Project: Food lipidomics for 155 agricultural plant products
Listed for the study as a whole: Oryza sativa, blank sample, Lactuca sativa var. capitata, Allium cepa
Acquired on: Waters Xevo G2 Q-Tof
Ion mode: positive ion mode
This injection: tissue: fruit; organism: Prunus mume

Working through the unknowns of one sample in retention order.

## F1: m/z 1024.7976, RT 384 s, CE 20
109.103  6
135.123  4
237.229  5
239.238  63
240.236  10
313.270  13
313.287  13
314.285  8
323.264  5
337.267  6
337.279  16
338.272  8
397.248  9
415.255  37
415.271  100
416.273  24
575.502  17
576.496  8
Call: Ion C59H110NO12+, likely [M+NH4]+ of C59H106O12; structure open. Class: Organooxygen compounds. A better scan would help confirm this. Confidence 0.91.
Structure candidates for C59H106O12 [M+NH4]+, most likely first: CCCCCC=CCC=CCCCCCCCC(=O)OCC(COC1OC(C(=O)O)C(O)C(O)C1OC(=O)CCCCCCCCCCCCCCC)OC(=O)CCCCCCCCCCCCCCC: 0.30; none of these: 0.70

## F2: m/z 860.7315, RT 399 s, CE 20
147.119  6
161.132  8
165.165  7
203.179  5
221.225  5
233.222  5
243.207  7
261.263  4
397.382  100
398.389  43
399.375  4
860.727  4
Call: Assigned ions: 397.382 C29H49+, 203.179 C15H23+, 165.165 C12H21+, 161.132 C12H17+. Ion C53H98NO7+, likely [M+NH4]+ of C53H94O7; structure open. Class: Steroids and steroid derivatives. Confidence 0.94.
Structure candidates for C53H94O7 [M+NH4]+, most likely first: CCCCCCCCCCCCCCCCCC(=O)OCC1OC(OC2CCC3(C)C(=CCC4C3CCC3(C)C(C(C)CCC(CC)C(C)C)CCC43)C2)C(O)C(O)C1O: 0.30; CCCCCCCCCCCCCCCCCC(=O)OC1C(CO)OC(OC2CCC3(C)C(=CCC4C3CCC3(C)C(C(C)CCC(CC)C(C)C)CCC43)C2)C(O)C1O (in silico): 0.03; none of these: 0.67

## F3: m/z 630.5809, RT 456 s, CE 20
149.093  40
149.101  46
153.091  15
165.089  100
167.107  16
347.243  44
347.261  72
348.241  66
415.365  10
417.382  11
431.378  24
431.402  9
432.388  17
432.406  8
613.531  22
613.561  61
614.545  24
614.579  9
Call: Tentative composition C41H76NO3+. This ion alone may not settle the call. Some main peaks are unassigned, so the spectrum may be mixed.

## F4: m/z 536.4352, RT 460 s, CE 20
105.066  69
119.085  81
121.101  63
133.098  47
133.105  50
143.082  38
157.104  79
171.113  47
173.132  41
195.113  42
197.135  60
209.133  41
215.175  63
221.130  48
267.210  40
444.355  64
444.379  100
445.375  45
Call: Neutral losses: C3H9NO2 to 445.375. Low-mass fragments fit 143.082 C6H11N2O2+, 121.101 C9H13+, 119.085 C9H11+.

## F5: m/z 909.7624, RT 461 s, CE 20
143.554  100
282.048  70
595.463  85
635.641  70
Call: Tentative composition C57H101N2O6+. This ion alone may not settle the call.

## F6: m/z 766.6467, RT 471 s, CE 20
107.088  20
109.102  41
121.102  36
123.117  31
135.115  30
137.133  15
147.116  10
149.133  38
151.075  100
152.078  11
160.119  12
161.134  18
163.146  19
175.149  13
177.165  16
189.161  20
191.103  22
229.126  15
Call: Tentatively Plastoquinone, CC(C)=CCCC(C)=CCCC(C)=CCCC(C)=CCCC(C)=CCCC(C)=CCCC(C)=CCCC(C)=CCCC(C)=CCC1=CC(=O)C(C)=C(C)C1=O or a related isomer (C53H80O2, [M+NH4]+). Class: Prenol lipids. A better scan would help confirm this. Confidence 0.51.
Structure candidates for C53H80O2 [M+NH4]+, most likely first: Plastoquinone, CC(C)=CCCC(C)=CCCC(C)=CCCC(C)=CCCC(C)=CCCC(C)=CCCC(C)=CCCC(C)=CCCC(C)=CCC1=CC(=O)C(C)=C(C)C1=O: 0.28; CC(C)=CCCC(C)=CCCC(C)=CCCC(C)=CCCC(C)=CCCC=C(C)CCC(C)=CCCC(C)=CCCC(C)=CCC1=CC(=O)C(C)=C(C)C1=O: 0.05; CC(C)=CCCC(C)=CCCC(C)=CCCC(C)=CCCC(C)=CCCC(C)=CCCC(C)=CCCC(C)=CCCC(C)=CCCC1=CC(=O)C=C(C)C1=O: 0.03; none of these: 0.64

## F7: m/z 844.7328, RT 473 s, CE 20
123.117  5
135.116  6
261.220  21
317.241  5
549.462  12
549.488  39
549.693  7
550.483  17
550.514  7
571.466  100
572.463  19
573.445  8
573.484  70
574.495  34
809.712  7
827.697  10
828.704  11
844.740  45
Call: Main product ions: 828.704 C52H94NO6+, 550.483 C34H64NO4+, 549.488 C35H65O4+, 261.220 C18H29O+. Composition C53H98NO6+; not identified further.

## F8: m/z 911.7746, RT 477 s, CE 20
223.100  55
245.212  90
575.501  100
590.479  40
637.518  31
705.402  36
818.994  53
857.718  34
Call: Tentative composition C57H103N2O6+. This ion alone may not settle the call. Confidence 0.83.

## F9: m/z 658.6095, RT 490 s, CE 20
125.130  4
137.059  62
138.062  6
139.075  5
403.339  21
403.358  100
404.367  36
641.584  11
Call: Ion C43H80NO3+, likely [M+NH4]+ of C43H76O3; structure open. A better scan would help confirm this. Confidence 0.91.
Structure candidates for C43H76O3 [M+NH4]+, most likely first: CCCCCCCCCCCCCC(=O)Oc1c(C)c(C)c2c(c1C)CCC(C)(CCCC(C)CCCC(C)CCCC(C)C)O2: 0.25; CCCCCCCCCCCCCCCCC1(C)CCc2c(C)c(OC(=O)CCCCCCCCCCCCC)c(C)c(C)c2O1: 0.18; none of these: 0.57

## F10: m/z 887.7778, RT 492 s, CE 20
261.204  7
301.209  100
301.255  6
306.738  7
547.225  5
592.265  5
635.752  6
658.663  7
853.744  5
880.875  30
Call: Composition C55H103N2O6+; not identified further. This ion alone may not settle the call. Some main peaks are unassigned, so the spectrum may be mixed.

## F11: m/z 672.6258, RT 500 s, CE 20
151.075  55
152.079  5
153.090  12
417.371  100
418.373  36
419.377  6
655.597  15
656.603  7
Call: Ion C44H82NO3+, likely [M+NH4]+ of C44H78O3; structure open. A better scan would help confirm this. Confidence 0.89.
Structure candidates for C44H78O3 [M+NH4]+, most likely first: CCCCCCCCCCCCCCCC(=O)Oc1cc2c(c(C)c1C)OC(C)(CCCC(C)CCCC(C)CCCC(C)C)CC2: 0.13; CCCCCCCCCCCCCCCC(=O)Oc1cc2c(c(C)c1C)OC(C)C(CCCC(C)CCCC(C)CCCC(C)C)C2: 0.12; none of these: 0.75

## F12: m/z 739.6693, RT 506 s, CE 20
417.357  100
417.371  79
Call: Tentative composition C48H87N2O3+. This ion alone may not settle the call.

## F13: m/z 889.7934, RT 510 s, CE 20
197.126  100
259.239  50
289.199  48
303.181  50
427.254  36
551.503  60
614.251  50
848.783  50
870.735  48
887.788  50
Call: Composition C55H105N2O6+; not identified further. This ion alone may not settle the call.

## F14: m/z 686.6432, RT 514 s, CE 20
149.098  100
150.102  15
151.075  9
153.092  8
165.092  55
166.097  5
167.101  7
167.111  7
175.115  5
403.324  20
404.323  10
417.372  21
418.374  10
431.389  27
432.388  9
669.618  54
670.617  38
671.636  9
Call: Composition C45H84NO3+; not identified further. A better scan would help confirm this. Confidence 0.97.

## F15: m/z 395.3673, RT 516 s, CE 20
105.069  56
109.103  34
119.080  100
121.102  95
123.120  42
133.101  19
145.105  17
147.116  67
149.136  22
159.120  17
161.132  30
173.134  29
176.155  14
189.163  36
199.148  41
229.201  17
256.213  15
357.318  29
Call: Composition C29H47+; not identified further. Possibly formed in the source.

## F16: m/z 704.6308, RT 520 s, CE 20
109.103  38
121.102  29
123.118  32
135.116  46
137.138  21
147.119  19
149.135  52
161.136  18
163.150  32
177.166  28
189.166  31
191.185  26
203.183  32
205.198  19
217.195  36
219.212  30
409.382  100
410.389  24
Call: Composition C48H82NO2+; not identified further. A better scan would help confirm this.

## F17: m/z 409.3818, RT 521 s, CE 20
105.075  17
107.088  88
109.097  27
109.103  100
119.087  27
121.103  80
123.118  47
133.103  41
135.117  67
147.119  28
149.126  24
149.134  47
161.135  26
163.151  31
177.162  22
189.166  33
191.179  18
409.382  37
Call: Composition C30H49+; not identified further. A better scan would help confirm this. Some main peaks are unassigned, so the spectrum may be mixed.

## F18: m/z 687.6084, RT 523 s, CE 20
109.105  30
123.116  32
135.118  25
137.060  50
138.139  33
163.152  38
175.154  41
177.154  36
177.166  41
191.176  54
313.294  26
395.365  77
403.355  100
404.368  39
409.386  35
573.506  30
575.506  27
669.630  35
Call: Tentative composition C48H79O2+. This ion alone may not settle the call. Some main peaks are unassigned, so the spectrum may be mixed.

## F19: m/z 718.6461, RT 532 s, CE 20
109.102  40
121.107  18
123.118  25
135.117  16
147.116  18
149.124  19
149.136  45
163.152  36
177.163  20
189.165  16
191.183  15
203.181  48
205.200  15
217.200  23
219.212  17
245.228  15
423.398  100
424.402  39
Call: Tentative composition C49H84NO2+. A better scan would help confirm this.

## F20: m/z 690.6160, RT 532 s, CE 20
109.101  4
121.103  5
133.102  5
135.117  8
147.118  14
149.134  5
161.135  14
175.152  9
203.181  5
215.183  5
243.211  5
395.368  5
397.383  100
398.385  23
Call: Tentatively SE 29:1/18:4, CCC=CCC=CCC=CCC=CCCCCC(=O)OC1CCC2(C)C(=CCC3C2CCC2(C)C(C(C)CCC(CC)C(C)C)CCC32)C1 or a related isomer (C47H76O2, [M+NH4]+). A better scan would help confirm this. Confidence 0.69.
Structure candidates for C47H76O2 [M+NH4]+, most likely first: SE 29:1/18:4, CCC=CCC=CCC=CCC=CCCCCC(=O)OC1CCC2(C)C(=CCC3C2CCC2(C)C(C(C)CCC(CC)C(C)C)CCC32)C1: 0.31; CCC=CCC=CCC=CCC=CCCCCCC(=O)OC1CCC2(C)C(=CCC3C2CCC2(C)C(C(C)CCC(C)C(C)C)CCC32)C1: 0.13; CCC=CCC=CCC=CCCCCCCCCC(=O)OC1CCC2(C)C(=CCC3C2CCC2(C)C(C(C)C=CC(C)C(C)C)CCC32)C1: 0.08; none of these: 0.48

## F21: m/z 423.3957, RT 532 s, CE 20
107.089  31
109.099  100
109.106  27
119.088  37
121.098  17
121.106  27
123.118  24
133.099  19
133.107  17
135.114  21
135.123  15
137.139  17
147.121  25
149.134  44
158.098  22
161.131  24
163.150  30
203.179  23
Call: Tentative composition C31H51+. Possibly formed in the source. Some main peaks are unassigned, so the spectrum may be mixed.

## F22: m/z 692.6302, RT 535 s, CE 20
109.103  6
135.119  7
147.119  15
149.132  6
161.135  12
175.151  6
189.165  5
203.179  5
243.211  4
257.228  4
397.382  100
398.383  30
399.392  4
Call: Composition C47H82NO2+; not identified further. Class: Steroids and steroid derivatives. A better scan would help confirm this. Confidence 0.96.

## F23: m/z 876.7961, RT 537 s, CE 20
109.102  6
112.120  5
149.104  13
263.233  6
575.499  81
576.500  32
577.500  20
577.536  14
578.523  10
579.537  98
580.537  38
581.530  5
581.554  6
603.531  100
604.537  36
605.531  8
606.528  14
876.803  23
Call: Composition C55H106NO6+; not identified further. A better scan would help confirm this.

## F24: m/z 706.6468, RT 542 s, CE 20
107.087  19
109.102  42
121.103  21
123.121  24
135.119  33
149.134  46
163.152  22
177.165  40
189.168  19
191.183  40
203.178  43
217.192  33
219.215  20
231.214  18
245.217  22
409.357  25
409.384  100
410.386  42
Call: Tentative composition C48H84NO2+. A better scan would help confirm this. Some main peaks are unassigned, so the spectrum may be mixed.

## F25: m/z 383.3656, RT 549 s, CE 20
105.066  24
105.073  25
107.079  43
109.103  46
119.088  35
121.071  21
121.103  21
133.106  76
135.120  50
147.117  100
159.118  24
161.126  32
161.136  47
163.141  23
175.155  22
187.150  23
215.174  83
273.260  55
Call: Tentative composition C28H47+. Some main peaks are unassigned, so the spectrum may be mixed.
